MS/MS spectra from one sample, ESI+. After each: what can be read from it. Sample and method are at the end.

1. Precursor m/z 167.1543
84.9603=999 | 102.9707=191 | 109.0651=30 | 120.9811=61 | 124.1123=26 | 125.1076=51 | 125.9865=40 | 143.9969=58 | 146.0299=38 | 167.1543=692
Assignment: Tentative composition C10H19N2+. This spectrum alone may not be enough to confirm it. Much of the strong signal is not assigned to this ion. Observed at 3.5 min.

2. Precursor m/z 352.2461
93.0704=47 (C7H9+) | 99.0446=91 (C5H7O2+) | 101.0601=47 (C5H9O2+) | 109.0651=52 (C7H9O+) | 121.1016=58 (C9H13+) | 123.0805=48 (C8H11O+) | 133.1013=71 (C10H13+) | 153.0912=109 (C9H13O2+ loss of C9H22NNaO2) | 211.1328=86 (C12H19O3+ loss of C6H16NNaO) | 352.2460=999 (C18H35NNaO4+ precursor)
Assignment: Tentative composition C18H35NNaO4+. This ion alone may not settle the call. Observed at 3.5 min.

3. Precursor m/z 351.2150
99.0445=79 (C5H7O2+) | 121.1015=27 (C9H13+) | 133.1012=33 (C10H13+) | 135.0804=36 (C9H11O+) | 151.1115=30 (C10H15O+) | 153.0910=181 (C9H13O2+ loss of C9H19NaO3) | 175.1118=35 (C12H15O+ loss of C6H17NaO4) | 193.1224=86 (C12H17O2+ loss of C6H15NaO3) | 211.1328=128 (C12H19O3+ loss of C6H13NaO2) | 351.2141=999 (C18H32NaO5+ precursor)
Assignment: Tentative composition C18H32NaO5+. Observed at 3.6 min.

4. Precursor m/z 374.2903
107.0860=379 (C8H11+) | 125.0963=669 (C8H13O+) | 127.1120=323 (C8H15O+) | 155.1067=411 (C9H15O2+) | 175.1485=251 (C13H19+ loss of C7H21NO5) | 193.1589=624 (C13H21O+ loss of C7H19NO4) | 211.1694=968 (C13H23O2+ loss of C7H17NO3) | 275.2007=373 (C18H27O2+ loss of C2H13NO3) | 293.2112=999 (C18H29O3+ loss of C2H11NO2) | 311.2220=955 (C18H31O4+ loss of C2H9NO)
Assignment: C20H40NO5+; most likely C20H36O5 as [M+NH4]+. No structure assigned. A better scan would help confirm this. Observed at 3.6 min.

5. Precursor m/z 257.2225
67.0550=188 (C5H7+ loss of C9H22N2O2) | 81.0706=219 (C6H9+ loss of C8H20N2O2) | 93.0705=175 (C7H9+ loss of C7H20N2O2) | 95.0861=119 (C7H11+ loss of C7H18N2O2) | 149.1326=459 (C11H17+ loss of C3H12N2O2) | 159.1170=259 | 177.1278=153 | 195.1381=488 | 212.1647=999 (C12H22NO2+ loss of C2H7N) | 213.1678=153
Assignment: Tentative composition C14H29N2O2+. This ion alone may not settle the call. Observed at 3.6 min.

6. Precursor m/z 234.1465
95.0860=106 (C7H11+ loss of C5H10NNaO2) | 107.0860=138 (C8H11+ loss of C4H10NNaO2) | 109.0651=86 (C7H9O+ loss of C5H12NNaO) | 111.0443=135 (C6H7O2+ loss of C6H14NNa) | 147.1169=118 (C11H15+ loss of CH6NNaO2) | 175.1118=103 (C12H15O+ loss of H6NNaO) | 191.1022=136 | 193.9297=211 | 211.9408=114 | 234.1465=999 (C12H21NNaO2+ precursor)
Assignment: C12H21NNaO2+; most likely C12H21NO2 as [M+Na]+. No structure assigned. This ion alone may not settle the call. Observed at 3.6 min.

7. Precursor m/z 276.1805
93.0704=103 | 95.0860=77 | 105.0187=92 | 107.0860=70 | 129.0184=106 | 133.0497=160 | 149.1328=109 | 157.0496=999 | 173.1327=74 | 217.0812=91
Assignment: Tentative composition C13H26NO5+. A better scan would help confirm this. Much of the strong signal is not assigned to this ion. Observed at 3.6 min.

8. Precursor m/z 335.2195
93.0704=45 (C7H9+) | 99.0445=40 (C5H7O2+) | 107.0859=46 (C8H11+) | 123.0806=49 (C8H11O+) | 164.9300=286 | 277.1778=270 (C15H26NaO3+ loss of C3H6O) | 278.1810=91 | 295.0238=68 | 317.2092=81 (C18H30NaO3+ loss of H2O) | 335.2193=999 (C18H32NaO4+ precursor)
Assignment: Tentative composition C18H32NaO4+. A better scan would help confirm this. Observed at 3.6 min.

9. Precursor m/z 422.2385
83.0861=404 (C6H11+) | 111.0808=256 (C7H11O+) | 157.0862=272 (C8H13O3+) | 175.0964=396 (C8H15O4+) | 213.1121=999 (C11H17O4+) | 217.1072=324 (C10H17O5+) | 227.1279=375 (C12H19O4+ loss of C7H17NO5) | 231.1228=364 (C11H19O5+ loss of C8H17NO4) | 245.1382=305 (C12H21O5+ loss of C7H15NO4) | 387.2012=532 (C19H31O8+ loss of H2O + NH3)
Assignment: Tentative composition C19H36NO9+. Observed at 3.6 min.

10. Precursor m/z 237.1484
119.0858=177 (C9H11+ loss of C5H10O3) | 121.1016=140 (C9H13+ loss of C5H8O3) | 123.0807=492 (C8H11O+ loss of C6H10O2) | 135.1168=139 (C10H15+ loss of C4H6O3) | 137.0961=539 (C9H13O+ loss of C5H8O2) | 159.1170=395 (C12H15+ loss of C2H6O3) | 161.0961=157 (C11H13O+ loss of C3H8O2) | 177.1276=190 (C12H17O+ loss of C2H4O2) | 179.1068=999 (C11H15O2+ loss of C3H6O) | 180.1101=150
Assignment: C14H21O3+; most likely C14H20O3 as [M+H]+. No structure assigned. Observed at 3.6 min.
Possible structures for C14H20O3 [M+H]+ (probability): CC(=O)C=C(C)C12OOC(C=C1C)CC2(C)C: 47%; CC(=O)C=C(C)C12OC1(C)C1OC1CC2(C)C: 12%; 4-[5-(4-oxopentan-2-yl)furan-2-yl]pentan-2-one, CC(=O)CC(C)c1ccc(C(C)CC(C)=O)o1: 10%; other: 31%

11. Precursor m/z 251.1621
81.0704=38 (C6H9+ loss of C7H15NaO3) | 93.0704=23 (C7H9+ loss of C6H15NaO3) | 95.0862=18 (C7H11+ loss of C6H13NaO3) | 107.0857=27 (C8H11+ loss of C5H13NaO3) | 111.0807=29 (C7H11O+ loss of C6H13NaO2) | 133.1012=31 (C10H13+ loss of C3H11NaO3) | 175.1118=28 | 233.1514=45 (C13H22NaO2+ loss of H2O) | 234.1469=19 | 251.1617=999 (C13H24NaO3+ precursor)
Assignment: Tentative composition C13H24NaO3+. A better scan would help confirm this. Observed at 3.7 min.

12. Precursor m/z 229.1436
81.0705=262 (C6H9+ loss of C6H12O4) | 119.0857=228 (C9H11+ loss of C3H10O4) | 121.1014=400 (C9H13+ loss of C3H8O4) | 137.0963=326 (C9H13O+ loss of C3H8O3) | 147.1169=999 (C11H15+ loss of CH6O4) | 149.0599=233 (C9H9O2+ loss of C3H12O2) | 165.1273=413 (C11H17O+ loss of CH2O2 + H2O) | 177.1275=398 | 195.1380=699 | 229.1434=880 (C12H21O4+ precursor)
Assignment: Tentatively the lipid FA 12:2;O2 (C12H20O4, [M+H]+). Observed at 3.7 min.

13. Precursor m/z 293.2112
71.0863=310 (C5H11+) | 90.9772=450 | 93.0704=359 (C7H9+) | 95.0860=310 (C7H11+ loss of C11H18O3) | 99.0810=324 (C6H11O+ loss of C12H18O2) | 107.0859=364 (C8H11+ loss of C10H18O3) | 119.0858=289 (C9H11+ loss of C9H18O3) | 127.1118=313 (C8H15O+ loss of C10H14O2) | 157.0496=999 | 209.1176=481 (C12H17O3+ loss of C6H12)
Assignment: Ion formula C18H29O3+; adduct and structure open. Observed at 3.7 min.

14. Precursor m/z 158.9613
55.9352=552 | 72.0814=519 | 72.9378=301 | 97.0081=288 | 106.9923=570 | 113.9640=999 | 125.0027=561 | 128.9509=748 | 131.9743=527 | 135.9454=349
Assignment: Reads as inorganic or metal-containing ion. Observed at 3.7 min.

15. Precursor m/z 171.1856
67.0550=328 (C5H7+ loss of C5H16N2) | 72.0815=120 (C4H10N+ loss of C6H13N) | 86.0970=101 (C5H12N+ loss of C5H11N) | 100.1126=999 (C6H14N+ loss of C4H9N) | 109.1016=663 | 113.1077=241 (C6H13N2+ loss of C4H10) | 142.1465=809 | 148.9771=116 | 155.1068=129 | 171.1856=167 (C10H23N2+ precursor)
Assignment: C10H23N2+; most likely C10H22N2 as [M+H]+. No structure assigned. Observed at 3.7 min.

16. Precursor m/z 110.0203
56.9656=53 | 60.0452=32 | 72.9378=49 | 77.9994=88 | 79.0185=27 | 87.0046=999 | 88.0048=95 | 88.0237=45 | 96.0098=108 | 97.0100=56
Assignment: Likely magnesium adduct ion: MgC2H4N3O+. A better scan would help confirm this. Observed at 3.7 min.

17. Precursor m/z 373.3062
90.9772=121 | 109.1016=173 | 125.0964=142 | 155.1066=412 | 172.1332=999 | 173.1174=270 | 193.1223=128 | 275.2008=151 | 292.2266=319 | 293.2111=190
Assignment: Small ions: 173.1174 C9H17O3+, 172.1332 C9H18NO2+, 155.1066 C9H15O2+, 125.0964 C8H13O+, 109.1016 C8H13+. Observed at 3.7 min.

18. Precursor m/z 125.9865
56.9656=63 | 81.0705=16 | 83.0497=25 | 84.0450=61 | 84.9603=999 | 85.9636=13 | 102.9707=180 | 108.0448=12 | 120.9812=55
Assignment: Likely calcium adduct ion: CaC3H4NO2+. Observed at 3.7 min.

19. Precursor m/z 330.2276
95.0860=177 (C7H11+) | 121.1013=165 (C9H13+) | 125.0600=150 (C7H9O2+) | 127.1122=208 (C8H15O+) | 155.1066=343 (C9H15O2+ loss of C8H17NO3) | 181.1221=176 (C11H17O2+ loss of C6H15NO3) | 209.1174=999 | 267.1954=168 (C16H27O3+ loss of CH5NO2) | 277.1802=156 (C17H25O3+ loss of 2 H2O + NH3) | 295.1906=306 (C17H27O4+ loss of H2O + NH3)
Assignment: C17H32NO5+; most likely C17H28O5 as [M+NH4]+. No structure assigned. Observed at 3.7 min.

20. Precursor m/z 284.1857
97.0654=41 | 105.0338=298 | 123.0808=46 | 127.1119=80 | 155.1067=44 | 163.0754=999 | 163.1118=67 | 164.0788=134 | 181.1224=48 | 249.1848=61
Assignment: C15H26NO4+; most likely C15H22O4 as [M+NH4]+. No structure assigned. Much of the strong signal is not assigned to this ion. Observed at 3.7 min.

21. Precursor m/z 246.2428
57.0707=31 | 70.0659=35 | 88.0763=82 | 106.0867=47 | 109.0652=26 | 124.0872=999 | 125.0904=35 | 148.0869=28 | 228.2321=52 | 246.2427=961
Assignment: Ion formula C14H32NO2+; adduct and structure open. Observed at 3.7 min.

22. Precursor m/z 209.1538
99.0446=171 (C5H7O2+ loss of C8H14) | 105.0339=555 (C7H5O+ loss of C6H16O) | 119.0858=68 (C9H11+ loss of C4H10O2) | 125.0963=123 (C8H13O+ loss of C5H8O) | 133.1012=121 (C10H13+ loss of C3H8O2) | 135.1170=162 (C10H15+ loss of C3H6O2) | 149.0598=999 | 153.0912=72 (C9H13O2+ loss of C4H8) | 175.1481=86 | 209.1537=407 (C13H21O2+ precursor)
Assignment: Tentative composition C13H21O2+. Observed at 3.8 min.

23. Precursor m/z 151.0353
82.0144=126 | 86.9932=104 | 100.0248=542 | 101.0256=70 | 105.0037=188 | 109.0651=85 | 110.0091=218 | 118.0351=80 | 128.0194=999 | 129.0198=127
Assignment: Likely magnesium adduct ion: MgC5H7N2O2+. Observed at 3.8 min.

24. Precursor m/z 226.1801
81.0705=400 (C6H9+ loss of C7H15NO2) | 83.0862=395 (C6H11+ loss of C7H13NO2) | 90.9772=814 | 95.0860=375 (C7H11+ loss of C6H13NO2) | 107.0859=363 (C8H11+ loss of C5H13NO2) | 109.1015=311 (C8H13+ loss of C5H11NO2) | 163.1482=382 (C12H19+ loss of CH5NO2) | 180.1747=763 (C12H22N+ loss of CH2O2) | 209.1537=478 (C13H21O2+ loss of NH3) | 226.1801=999 (C13H24NO2+ precursor)
Assignment: Ion formula C13H24NO2+; adduct and structure open. Observed at 3.8 min.

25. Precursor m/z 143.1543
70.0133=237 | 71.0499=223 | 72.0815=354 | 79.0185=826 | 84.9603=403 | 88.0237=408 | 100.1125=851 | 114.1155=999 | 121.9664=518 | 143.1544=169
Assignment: C8H19N2+; most likely C8H18N2 as [M+H]+. No structure assigned. Much of the strong signal is not assigned to this ion. Observed at 3.8 min.

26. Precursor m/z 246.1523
67.0550=152 (C5H7+ loss of C7H17NO2S) | 69.0707=171 (C5H9+ loss of C7H15NO2S) | 76.0223=136 (C2H6NS+ loss of C10H18O2) | 81.0706=290 (C6H9+ loss of C6H15NO2S) | 87.0269=222 (C4H7S+ loss of C8H17NO2) | 124.0872=999 | 142.1592=432 (C9H20N+ loss of C3H4O2S) | 200.1470=205 (C11H22NS+ loss of CH2O2) | 229.1258=543 (C12H21O2S+ loss of NH3) | 246.1524=759 (C12H24NO2S+ precursor)
Assignment: Ion formula C12H24NO2S+; adduct and structure open. Likely class: Carboxylic acids and derivatives. Observed at 3.9 min.

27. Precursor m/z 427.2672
59.0500=288 (C3H7O+) | 81.0706=83 (C6H9+) | 99.0446=184 (C5H7O2+) | 109.0653=99 (C7H9O+) | 109.1015=106 (C8H13+) | 111.0808=114 (C7H11O+) | 119.0858=81 (C9H11+) | 125.0963=143 (C8H13O+) | 127.1118=91 (C8H15O+) | 427.2667=999 (C21H40NaO7+ precursor)
Assignment: C21H40NaO7+; most likely C21H40O7 as [M+Na]+. No structure assigned. This ion alone may not settle the call. Observed at 3.9 min.

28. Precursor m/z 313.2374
59.0500=253 (C3H7O+) | 67.0550=248 (C5H7+) | 69.0706=239 (C5H9+) | 74.0972=999 | 81.0705=468 (C6H9+) | 95.0861=288 (C7H11+) | 109.1017=434 (C8H13+) | 128.1435=581 | 155.1068=285 (C9H15O2+ loss of C9H18O2) | 277.2169=238 (C18H29O2+ loss of 2 H2O)
Assignment: C18H33O4+; most likely C18H32O4 as [M+H]+. No structure assigned. Observed at 3.9 min.

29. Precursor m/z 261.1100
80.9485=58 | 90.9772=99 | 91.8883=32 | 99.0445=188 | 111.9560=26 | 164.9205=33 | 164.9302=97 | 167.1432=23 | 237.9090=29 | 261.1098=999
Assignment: Reads as inorganic or metal-containing ion. A better scan would help confirm this. Observed at 3.9 min.

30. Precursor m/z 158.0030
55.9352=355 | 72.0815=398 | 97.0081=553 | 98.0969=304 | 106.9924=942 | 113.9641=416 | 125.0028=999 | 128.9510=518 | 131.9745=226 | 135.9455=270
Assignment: Not annotated. Observed at 4.0 min.

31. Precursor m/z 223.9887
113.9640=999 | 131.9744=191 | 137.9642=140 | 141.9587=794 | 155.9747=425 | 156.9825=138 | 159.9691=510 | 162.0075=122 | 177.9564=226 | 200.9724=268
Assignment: Reads as inorganic or metal-containing ion. Observed at 4.0 min.

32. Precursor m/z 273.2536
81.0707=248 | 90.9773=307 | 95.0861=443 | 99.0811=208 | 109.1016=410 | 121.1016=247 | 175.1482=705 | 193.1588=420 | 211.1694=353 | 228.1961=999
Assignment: Mass differences fit C2H7N to 228.1961. Small ions: 99.0811 C6H11O+. Ranked ion formulas (unconfirmed): C15H33N2O2+, score 0.21. Observed at 4.1 min.

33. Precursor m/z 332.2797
67.0550=233 (C5H7+) | 81.0705=501 (C6H9+) | 85.0654=336 (C5H9O+) | 93.0704=225 (C7H9+) | 95.0860=389 (C7H11+) | 97.0652=250 (C6H9O+) | 121.1015=298 (C9H13+) | 127.0755=982 (C7H11O2+) | 171.1015=297 (C9H15O3+ loss of C9H23NO) | 189.1122=999 (C9H17O4+ loss of C9H21N)
Assignment: Tentatively the lipid FA 18:1;O2 (C18H34O4, [M+NH4]+). Observed at 4.1 min.

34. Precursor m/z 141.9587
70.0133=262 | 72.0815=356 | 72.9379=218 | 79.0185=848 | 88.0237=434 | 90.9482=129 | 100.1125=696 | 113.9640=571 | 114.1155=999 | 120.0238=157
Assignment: Likely iron adduct ion: FeC3H4NO2+. A better scan would help confirm this. Observed at 4.1 min.

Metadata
Organism: Homo sapiens
MS platform: Q Exactive
Study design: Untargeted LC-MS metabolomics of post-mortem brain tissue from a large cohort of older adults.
Material: brain tissue
Project: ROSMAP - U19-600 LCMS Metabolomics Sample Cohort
